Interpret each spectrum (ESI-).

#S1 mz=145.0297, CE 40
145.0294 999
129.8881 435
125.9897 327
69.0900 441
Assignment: The ion is C9H5O2-. Some main peaks are unassigned, so the spectrum may be mixed. Elutes at 16.2 min.

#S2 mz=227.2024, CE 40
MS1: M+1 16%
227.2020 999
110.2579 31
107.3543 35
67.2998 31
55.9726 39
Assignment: Ion formula probably C14H27O2-. A better scan would help confirm this. Elutes at 16.1 min.

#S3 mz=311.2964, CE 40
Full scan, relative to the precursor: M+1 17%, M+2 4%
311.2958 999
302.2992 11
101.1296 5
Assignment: Ion formula probably C20H39O2-. A better scan would help confirm this. Elutes at 16.2 min.

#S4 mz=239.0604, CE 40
227.0631 68
223.0287 999 C7H11O6S-
91.0221 78 C3H7OS-
82.8823 74
82.0339 64
74.9910 142 C2H3OS-
59.0140 297 C2H3O2-
Assignment: Ion formula probably C8H15O6S-. A better scan would help confirm this. Elutes at 16.1 min.

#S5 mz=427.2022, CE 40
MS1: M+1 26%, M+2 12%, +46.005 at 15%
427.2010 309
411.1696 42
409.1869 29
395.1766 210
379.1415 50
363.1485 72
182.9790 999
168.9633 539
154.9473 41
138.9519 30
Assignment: Neutral losses: CH4O to 395.1766. Tentative formulas, best first: C18H35O9S-, score 0.16. Elutes at 16.1 min.

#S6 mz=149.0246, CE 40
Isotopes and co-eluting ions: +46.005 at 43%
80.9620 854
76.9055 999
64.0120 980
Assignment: The ion is C8H5O3-. Elutes at 16.3 min.

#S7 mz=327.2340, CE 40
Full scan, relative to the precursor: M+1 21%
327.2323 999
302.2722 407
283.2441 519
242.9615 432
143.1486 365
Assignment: C22H31O2-; most likely C22H32O2 as [M-H]-. No structure assigned. Elutes at 16.2 min.

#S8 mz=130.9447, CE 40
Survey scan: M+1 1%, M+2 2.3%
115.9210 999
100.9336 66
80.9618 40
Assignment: Reads as inorganic or metal-containing ion. A better scan would help confirm this. Elutes at 16.0 min.

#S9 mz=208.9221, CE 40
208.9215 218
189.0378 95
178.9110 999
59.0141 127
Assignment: Reads as inorganic or metal-containing ion. A better scan would help confirm this. The spectrum may be mixed. Elutes at 15.8 min.

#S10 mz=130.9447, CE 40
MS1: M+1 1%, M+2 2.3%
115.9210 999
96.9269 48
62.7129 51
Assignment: Reads as inorganic or metal-containing ion. A better scan would help confirm this. Elutes at 16.1 min.

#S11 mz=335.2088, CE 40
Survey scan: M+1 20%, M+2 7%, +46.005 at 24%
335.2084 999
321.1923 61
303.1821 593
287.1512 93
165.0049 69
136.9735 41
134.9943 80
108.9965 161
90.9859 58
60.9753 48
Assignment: Neutral losses: CH4O to 303.1821. Tentative formulas, best first: C16H31O7-, score 0.83. Top candidate: [M-H]- of C16H32O7. Under C16H31O7-: fragments: 321.1923 C15H29O7-, 303.1821 C15H27O6-, 287.1512 C14H23O6-, 165.0049 C4H5O7-, 136.9735 C2HO7-, 134.9943 C3H3O6-. Elutes at 16.2 min.

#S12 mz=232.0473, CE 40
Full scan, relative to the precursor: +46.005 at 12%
232.0470 999 C8H10NO7- precursor
222.3046 80
220.9494 81
107.2971 83
72.6830 76
59.0140 736 C2H3O2-
Assignment: Ion formula probably C8H10NO7-. A better scan would help confirm this. Elutes at 15.9 min.
Possible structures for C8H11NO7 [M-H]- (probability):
- 2,3-diacetyloxy-4-amino-4-oxobutanoic acid, CC(=O)OC(C(N)=O)C(OC(C)=O)C(=O)O: 0.17
- CC(=O)OC1COC2C(O[N+](=O)[O-])COC12: 0.04
- none of these: 0.79

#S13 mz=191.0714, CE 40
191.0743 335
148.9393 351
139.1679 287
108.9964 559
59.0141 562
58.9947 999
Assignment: Ion formula probably C11H11O3-. A better scan would help confirm this. Some main peaks are unassigned, so the spectrum may be mixed. The spectrum may be mixed. Elutes at 15.8 min.

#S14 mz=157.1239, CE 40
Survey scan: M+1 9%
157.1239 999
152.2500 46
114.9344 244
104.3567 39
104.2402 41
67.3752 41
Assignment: The ion is C9H17O2-. A better scan would help confirm this. Elutes at 15.9 min.

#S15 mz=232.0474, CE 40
232.0476 931 C8H10NO7- precursor
111.1117 96
80.9653 94
59.0140 999 C2H3O2-
Assignment: Ion formula probably C8H10NO7-. A better scan would help confirm this. The spectrum may be mixed. Elutes at 16.1 min.
Possible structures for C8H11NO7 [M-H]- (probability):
- 2,3-diacetyloxy-4-amino-4-oxobutanoic acid, CC(=O)OC(C(N)=O)C(OC(C)=O)C(=O)O: 0.17
- CC(=O)OC1COC2C(O[N+](=O)[O-])COC12: 0.04
- none of these: 0.79

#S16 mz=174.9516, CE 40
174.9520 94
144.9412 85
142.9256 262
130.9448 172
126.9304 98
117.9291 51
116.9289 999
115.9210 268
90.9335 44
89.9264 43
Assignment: Reads as inorganic or metal-containing ion. The spectrum may be mixed. Elutes at 15.8 min.

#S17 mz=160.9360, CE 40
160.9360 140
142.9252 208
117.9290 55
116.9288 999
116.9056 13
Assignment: Reads as inorganic or metal-containing ion. Elutes at 15.8 min.

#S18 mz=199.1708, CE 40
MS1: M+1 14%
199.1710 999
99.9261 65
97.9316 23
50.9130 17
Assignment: The ion is C12H23O2-. Elutes at 15.7 min.

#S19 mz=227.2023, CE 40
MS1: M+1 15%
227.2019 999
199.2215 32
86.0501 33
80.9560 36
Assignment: The ion is C14H27O2-. Elutes at 15.8 min.

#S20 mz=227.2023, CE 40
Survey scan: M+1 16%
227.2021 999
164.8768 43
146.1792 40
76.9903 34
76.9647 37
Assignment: The ion is C14H27O2-. Elutes at 16.3 min.

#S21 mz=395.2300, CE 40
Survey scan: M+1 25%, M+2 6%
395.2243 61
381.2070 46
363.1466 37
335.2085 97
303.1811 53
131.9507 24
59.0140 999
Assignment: Tentative formulas, best first: C18H35O9-, score 0.87. Under C18H35O9-: peaks explained: 335.2085 C16H31O7-, 303.1811 C15H27O6-, 59.0140 C2H3O2-. Elutes at 16.1 min.

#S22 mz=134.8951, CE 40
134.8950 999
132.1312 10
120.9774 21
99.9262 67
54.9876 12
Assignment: Reads as inorganic or metal-containing ion. Elutes at 16.2 min.

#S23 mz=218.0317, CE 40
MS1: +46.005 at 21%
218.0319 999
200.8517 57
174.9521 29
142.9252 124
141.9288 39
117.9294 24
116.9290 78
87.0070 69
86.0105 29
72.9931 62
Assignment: Reads as inorganic or metal-containing ion. A better scan would help confirm this. Elutes at 15.8 min.

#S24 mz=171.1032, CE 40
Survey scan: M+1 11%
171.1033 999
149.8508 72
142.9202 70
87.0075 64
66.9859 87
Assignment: Ion formula probably C9H15O3-. Elutes at 15.8 min.

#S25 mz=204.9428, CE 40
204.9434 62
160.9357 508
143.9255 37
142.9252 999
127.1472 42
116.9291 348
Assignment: Reads as inorganic or metal-containing ion. The spectrum may be mixed. Elutes at 15.8 min.

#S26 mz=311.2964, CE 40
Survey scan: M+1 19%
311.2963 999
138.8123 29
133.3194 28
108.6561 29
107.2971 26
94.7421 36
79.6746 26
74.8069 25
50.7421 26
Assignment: Ion formula probably C20H39O2-. A better scan would help confirm this. Elutes at 16.0 min.

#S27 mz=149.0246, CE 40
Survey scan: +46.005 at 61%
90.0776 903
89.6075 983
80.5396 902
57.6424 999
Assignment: Ion formula probably C8H5O3-. A better scan would help confirm this. Elutes at 15.8 min.

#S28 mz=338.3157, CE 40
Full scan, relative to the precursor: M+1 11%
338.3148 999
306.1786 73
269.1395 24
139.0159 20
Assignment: Ion formula probably C22H41O2-. The selected precursor is its M+1 isotope peak. Elutes at 16.3 min.

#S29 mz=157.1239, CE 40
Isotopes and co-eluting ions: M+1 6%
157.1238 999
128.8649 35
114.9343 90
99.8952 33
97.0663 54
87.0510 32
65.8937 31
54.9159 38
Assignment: Ion formula probably C9H17O2-. Elutes at 16.2 min.

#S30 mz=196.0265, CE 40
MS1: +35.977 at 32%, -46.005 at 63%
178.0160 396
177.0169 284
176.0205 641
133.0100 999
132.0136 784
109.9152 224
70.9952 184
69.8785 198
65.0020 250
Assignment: Neutral losses: H2O to 178.0160, HF to 176.0205. Elutes at 15.8 min.

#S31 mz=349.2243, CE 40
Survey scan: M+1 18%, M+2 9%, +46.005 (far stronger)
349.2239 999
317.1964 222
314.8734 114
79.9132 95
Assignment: Ion formula probably C17H33O7-. Elutes at 15.9 min.

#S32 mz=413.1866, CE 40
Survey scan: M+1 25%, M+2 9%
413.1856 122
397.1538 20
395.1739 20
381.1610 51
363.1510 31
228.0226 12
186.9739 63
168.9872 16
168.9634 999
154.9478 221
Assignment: Tentative formulas, best first: C17H33O9S-, score 0.11. Elutes at 16.1 min.

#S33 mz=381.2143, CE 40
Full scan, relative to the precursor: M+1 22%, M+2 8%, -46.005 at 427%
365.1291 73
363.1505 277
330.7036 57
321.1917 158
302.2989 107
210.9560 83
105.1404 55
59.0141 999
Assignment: Tentative formulas, best first: C17H33O9-, score 0.67. Under C17H33O9-: assigned ions: 321.1917 C15H29O7-, 59.0141 C2H3O2-. Elutes at 16.1 min.

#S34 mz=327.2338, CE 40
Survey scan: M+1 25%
327.2337 999 C22H31O2- precursor
283.2444 914 C21H31-
68.6376 508
Assignment: C22H31O2-; most likely C22H32O2 as [M-H]-. No structure assigned. A better scan would help confirm this. Elutes at 15.8 min.

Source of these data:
Instrument: Thermo Q Exactive HF hybrid Orbitrap
Run type: pooled QC
Sample: chromatography: Reversed phase; Thermo Hypersil GOLD aQ (100 x 2.1mm,1.9um); material: Brain cortex
Dataset: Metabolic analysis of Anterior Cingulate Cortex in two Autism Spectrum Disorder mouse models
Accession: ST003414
